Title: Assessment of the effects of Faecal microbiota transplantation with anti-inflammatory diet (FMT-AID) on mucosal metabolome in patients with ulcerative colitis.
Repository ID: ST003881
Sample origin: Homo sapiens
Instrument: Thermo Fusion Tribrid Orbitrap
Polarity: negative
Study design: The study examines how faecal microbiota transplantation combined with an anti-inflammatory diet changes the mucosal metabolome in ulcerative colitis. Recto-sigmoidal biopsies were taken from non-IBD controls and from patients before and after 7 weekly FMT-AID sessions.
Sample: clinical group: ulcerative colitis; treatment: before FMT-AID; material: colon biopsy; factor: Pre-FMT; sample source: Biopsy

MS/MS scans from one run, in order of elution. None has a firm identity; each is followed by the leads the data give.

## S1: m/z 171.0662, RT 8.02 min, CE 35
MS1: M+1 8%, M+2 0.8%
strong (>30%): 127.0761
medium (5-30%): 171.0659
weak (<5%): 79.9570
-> Likely formula C8H12O4 ([M-H]-, ion C8H11O4-).
Assigned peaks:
127.0761 = C7H11O2-
171.0659 = C8H11O4- precursor
Possible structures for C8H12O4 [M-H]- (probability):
1,4-Cyclohexanedicarboxylic acid, O=C(O)C1CCC(C(=O)O)CC1 27%
something else 73%

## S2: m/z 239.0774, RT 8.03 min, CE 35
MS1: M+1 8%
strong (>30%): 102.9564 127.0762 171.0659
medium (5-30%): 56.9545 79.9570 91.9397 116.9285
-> Ion formula probably C8H15O8-.

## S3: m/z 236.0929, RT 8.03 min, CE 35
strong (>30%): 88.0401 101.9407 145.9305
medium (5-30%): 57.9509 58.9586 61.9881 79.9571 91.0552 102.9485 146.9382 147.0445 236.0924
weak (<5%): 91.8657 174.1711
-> Likely formula C12H15NO4 ([M-H]-, ion C12H14NO4-). Some main peaks are unassigned, so the spectrum may be mixed. The spectrum may be mixed.
